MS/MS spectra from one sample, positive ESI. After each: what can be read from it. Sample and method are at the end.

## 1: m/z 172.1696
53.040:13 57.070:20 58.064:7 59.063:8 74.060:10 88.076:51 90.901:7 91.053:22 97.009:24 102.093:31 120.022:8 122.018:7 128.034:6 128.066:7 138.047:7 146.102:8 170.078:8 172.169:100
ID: Ion C10H22NO+, likely [M+H]+ of C10H21NO; structure open. tR 8.5 min.

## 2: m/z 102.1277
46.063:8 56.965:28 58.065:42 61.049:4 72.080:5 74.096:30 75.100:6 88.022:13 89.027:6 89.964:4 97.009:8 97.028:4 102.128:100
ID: Tentatively Triethylamine, CCN(CC)CC (C6H15N, [M+H]+). tR 8.5 min.

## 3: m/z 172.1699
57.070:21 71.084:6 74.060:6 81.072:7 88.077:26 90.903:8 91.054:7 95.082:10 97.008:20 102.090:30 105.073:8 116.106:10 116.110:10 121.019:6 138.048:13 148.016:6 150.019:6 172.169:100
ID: Ion C10H22NO+, likely [M+H]+ of C10H21NO; structure open. tR 8.5 min.

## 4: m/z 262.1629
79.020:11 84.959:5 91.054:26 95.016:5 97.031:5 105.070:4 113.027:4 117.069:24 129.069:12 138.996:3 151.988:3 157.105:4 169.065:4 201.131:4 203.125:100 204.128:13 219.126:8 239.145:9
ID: By mass alone: 117.069 C9H9+, 91.054 C7H7+. Commonly read as 91.054 (benzyl or tropylium), though other structures fit. tR 8.6 min.

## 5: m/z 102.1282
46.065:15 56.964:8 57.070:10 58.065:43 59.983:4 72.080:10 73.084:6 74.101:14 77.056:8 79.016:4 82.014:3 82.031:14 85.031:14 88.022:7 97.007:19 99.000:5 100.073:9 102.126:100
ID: Mass differences fit C2H7N to 57.070. By mass alone: 72.080 C4H10N+, 58.065 C3H8N+, 57.070 C4H9+, 46.065 C2H8N+. tR 8.6 min.

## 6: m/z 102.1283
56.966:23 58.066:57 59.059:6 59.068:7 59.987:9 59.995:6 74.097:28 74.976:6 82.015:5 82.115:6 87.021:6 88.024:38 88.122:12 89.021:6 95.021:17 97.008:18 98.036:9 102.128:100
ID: Mass differences fit C2H4 to 74.097. By mass alone: 74.097 C4H12N+, 58.066 C3H8N+. tR 8.6 min.

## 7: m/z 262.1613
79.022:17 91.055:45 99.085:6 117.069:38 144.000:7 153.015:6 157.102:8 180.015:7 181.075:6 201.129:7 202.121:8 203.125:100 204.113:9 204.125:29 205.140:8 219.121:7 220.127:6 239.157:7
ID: By mass alone: 157.102 C12H13+, 117.069 C9H9+, 91.055 C7H7+. Commonly read as 91.055 (benzyl or tropylium), though other structures fit. tR 8.6 min.

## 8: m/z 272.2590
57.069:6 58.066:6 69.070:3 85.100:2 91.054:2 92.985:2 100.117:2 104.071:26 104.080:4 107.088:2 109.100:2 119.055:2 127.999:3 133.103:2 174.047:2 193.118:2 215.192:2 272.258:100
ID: Ion formula probably C16H34NO2+. Confidence 0.86. tR 8.6 min.
Peak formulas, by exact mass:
- m/z 57.069 C4H9+
- m/z 58.066 C3H8N+
- m/z 69.070 C5H9+
- m/z 91.054 C7H7+
- m/z 104.071 C4H10NO2+
- m/z 272.258 precursor
Structure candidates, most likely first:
- 2-(Dodecyldimethylammonio)acetate, CCCCCCCCCCCC[N+](C)(C)CC(=O)[O-] as [M+H]+, p=0.33
- Dodecyl methacrylate, C=C(C)C(=O)OCCCCCCCCCCCC as [M+NH4]+, p=0.05
- not listed, p=0.62

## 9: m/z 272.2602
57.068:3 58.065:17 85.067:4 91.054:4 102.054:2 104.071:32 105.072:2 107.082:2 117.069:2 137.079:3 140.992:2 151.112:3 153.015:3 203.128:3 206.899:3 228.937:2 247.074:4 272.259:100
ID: By mass alone: 104.071 C4H10NO2+, 58.065 C3H8N+. tR 8.6 min.

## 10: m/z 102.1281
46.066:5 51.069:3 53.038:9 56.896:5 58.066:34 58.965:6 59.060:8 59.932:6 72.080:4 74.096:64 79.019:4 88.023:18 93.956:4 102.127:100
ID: Ion C6H16N+, likely [M+H]+ of C6H15N; structure open. Class: Organonitrogen compounds. A better scan would help confirm this. Confidence 0.91. tR 8.6 min.
Peak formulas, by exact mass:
- m/z 46.066 C2H8N+
- m/z 58.066 C3H8N+
- m/z 74.096 C4H12N+
- m/z 102.127 precursor
Structure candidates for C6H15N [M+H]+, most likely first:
- Triethylamine, CCN(CC)CC, p=0.46
- not listed, p=0.54

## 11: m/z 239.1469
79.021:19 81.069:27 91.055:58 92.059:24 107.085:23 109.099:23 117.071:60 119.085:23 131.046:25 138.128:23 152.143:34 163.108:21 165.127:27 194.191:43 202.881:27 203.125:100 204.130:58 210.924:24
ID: Mass differences fit 2 H2O to 203.125. By mass alone: 119.085 C9H11+, 107.085 C8H11+, 91.055 C7H7+, 81.069 C6H9+. Commonly read as 91.055 (benzyl or tropylium), though other structures fit. tR 8.6 min.

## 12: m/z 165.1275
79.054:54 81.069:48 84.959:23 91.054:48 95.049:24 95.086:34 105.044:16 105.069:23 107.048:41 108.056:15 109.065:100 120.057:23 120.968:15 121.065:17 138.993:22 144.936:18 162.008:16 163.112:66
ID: Tentatively Jasmone, CCC=CCC1=C(C)CCC1=O (C11H16O, [M+H]+). tR 8.6 min.

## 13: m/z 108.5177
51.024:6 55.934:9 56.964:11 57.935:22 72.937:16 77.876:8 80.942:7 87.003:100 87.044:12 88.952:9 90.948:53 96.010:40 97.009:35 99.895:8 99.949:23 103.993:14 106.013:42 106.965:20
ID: No confident match or formula. tR 8.6 min.

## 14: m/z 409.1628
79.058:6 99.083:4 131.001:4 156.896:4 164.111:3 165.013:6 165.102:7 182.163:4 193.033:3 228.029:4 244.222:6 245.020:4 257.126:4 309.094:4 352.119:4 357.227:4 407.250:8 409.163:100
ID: Ion formula probably C22H26NaO6+. A better scan would help confirm this. tR 8.7 min.

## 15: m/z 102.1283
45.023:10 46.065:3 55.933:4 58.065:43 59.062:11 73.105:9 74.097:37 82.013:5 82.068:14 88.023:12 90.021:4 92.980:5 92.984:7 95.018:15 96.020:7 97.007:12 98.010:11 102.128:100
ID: Ion C6H16N+, likely [M+H]+ of C6H15N; structure open. tR 8.7 min.

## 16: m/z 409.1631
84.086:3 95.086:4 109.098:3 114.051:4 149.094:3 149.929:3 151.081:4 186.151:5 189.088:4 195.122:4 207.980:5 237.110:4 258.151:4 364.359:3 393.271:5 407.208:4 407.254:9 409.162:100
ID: Ion formula probably C22H26NaO6+. A better scan would help confirm this. tR 8.7 min.

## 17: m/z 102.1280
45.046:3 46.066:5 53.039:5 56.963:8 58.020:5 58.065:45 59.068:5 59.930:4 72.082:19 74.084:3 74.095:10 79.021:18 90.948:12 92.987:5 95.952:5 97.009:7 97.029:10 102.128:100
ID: Ion C6H16N+, likely [M+H]+ of C6H15N; structure open. tR 8.7 min.

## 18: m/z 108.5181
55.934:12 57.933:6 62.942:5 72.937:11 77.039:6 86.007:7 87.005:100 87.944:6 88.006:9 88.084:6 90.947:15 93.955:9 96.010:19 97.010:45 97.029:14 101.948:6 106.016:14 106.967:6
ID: No annotation. tR 8.8 min.

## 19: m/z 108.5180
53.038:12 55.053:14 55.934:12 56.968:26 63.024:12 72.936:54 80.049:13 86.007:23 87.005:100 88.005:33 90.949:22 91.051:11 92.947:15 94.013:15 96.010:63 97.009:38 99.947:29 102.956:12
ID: No confident match or formula. tR 8.8 min.

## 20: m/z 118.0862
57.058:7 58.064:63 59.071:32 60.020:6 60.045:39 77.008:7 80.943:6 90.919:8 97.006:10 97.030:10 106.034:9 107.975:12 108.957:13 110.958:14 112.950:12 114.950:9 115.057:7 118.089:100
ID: Mass differences fit C2H4O2 to 58.064. By mass alone: 60.045 C2H6NO+, 58.064 C3H8N+. tR 8.8 min.

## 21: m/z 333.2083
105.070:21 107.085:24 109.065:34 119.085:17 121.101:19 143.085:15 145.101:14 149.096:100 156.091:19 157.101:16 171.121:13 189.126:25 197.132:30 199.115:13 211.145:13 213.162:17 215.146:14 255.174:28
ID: Formula candidates: C17H33O4S+, score 0.14. By mass alone: 157.101 C12H13+, 145.101 C11H13+, 143.085 C11H11+, 121.101 C9H13+, 119.085 C9H11+, 107.085 C8H11+, 105.070 C8H9+. tR 8.8 min.

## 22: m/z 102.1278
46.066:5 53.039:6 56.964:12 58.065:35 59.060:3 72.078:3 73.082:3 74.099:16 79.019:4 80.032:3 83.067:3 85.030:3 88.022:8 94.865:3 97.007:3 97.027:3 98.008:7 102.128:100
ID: Tentatively Triethylamine, CCN(CC)CC (C6H15N, [M+H]+). tR 8.9 min.

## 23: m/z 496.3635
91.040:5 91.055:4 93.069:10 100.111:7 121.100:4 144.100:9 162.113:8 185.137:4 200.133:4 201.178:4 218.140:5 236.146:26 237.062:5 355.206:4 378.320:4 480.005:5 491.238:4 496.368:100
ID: By mass alone: 162.113 C7H16NO3+. tR 8.9 min.

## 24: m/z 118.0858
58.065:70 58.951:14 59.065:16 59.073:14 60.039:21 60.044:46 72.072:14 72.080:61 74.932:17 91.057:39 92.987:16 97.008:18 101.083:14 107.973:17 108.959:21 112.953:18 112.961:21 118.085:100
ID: Composition C5H12NO2+; not identified further. tR 8.9 min.

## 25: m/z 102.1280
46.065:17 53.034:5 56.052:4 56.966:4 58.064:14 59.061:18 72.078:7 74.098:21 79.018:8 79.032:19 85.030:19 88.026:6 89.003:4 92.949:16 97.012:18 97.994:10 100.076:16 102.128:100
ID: Composition C6H16N+; not identified further. A better scan would help confirm this. tR 8.9 min.

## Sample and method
Organism or sample type: Dictyotales
Instrument: UHPLC-ESI-MS qTof
Preparation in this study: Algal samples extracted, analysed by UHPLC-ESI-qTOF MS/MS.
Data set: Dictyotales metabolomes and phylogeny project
Keywords: Dictyotales, Biogeography, Chemotaxonomy, Phylogeny
Accession: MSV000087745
